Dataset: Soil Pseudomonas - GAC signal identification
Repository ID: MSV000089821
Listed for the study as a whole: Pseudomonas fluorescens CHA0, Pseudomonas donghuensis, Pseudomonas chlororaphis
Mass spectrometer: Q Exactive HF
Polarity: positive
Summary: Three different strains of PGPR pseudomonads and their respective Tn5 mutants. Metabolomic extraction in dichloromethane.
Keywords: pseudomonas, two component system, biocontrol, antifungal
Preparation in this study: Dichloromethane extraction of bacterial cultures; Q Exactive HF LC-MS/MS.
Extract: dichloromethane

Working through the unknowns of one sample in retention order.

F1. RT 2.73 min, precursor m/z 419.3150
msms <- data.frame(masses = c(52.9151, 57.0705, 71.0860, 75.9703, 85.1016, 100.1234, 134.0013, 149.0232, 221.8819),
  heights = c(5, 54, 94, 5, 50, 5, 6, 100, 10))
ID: Likely formula C26H42O4 ([M+H]+, ion C26H43O4+). Confidence 0.97.
Structure candidates for C26H42O4 [M+H]+, most likely first: Diisononyl phthalate, CC(C)CCCCCCOC(=O)c1ccccc1C(=O)OCCCCCCC(C)C: 0.30; Bis(3,5,5-trimethylhexyl) phthalate, CC(CCOC(=O)c1ccccc1C(=O)OCCC(C)CC(C)(C)C)CC(C)(C)C: 0.05; bis(2,4-dimethylheptyl) benzene-1,2-dicarboxylate, CCCC(C)CC(C)COC(=O)c1ccccc1C(=O)OCC(C)CC(C)CCC: 0.03; not listed: 0.62
Fragment ions: 57.0705: C4H9+; 71.0860: C5H11+; 85.1016: C6H13+; 149.0232: C8H5O3+

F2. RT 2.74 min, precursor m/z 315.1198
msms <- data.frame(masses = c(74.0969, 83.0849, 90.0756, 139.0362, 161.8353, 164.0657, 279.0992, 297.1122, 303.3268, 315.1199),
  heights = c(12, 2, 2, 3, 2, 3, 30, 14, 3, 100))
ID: Neutral losses: 2 H2O to 279.0992. Fragments with one fitting formula: 74.0969 C4H12N+.

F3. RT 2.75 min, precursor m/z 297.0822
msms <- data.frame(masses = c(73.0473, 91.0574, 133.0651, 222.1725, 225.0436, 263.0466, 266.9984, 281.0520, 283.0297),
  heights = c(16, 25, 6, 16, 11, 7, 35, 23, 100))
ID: Likely iron adduct ion: FeC10H25O4S+. Confidence 0.68.
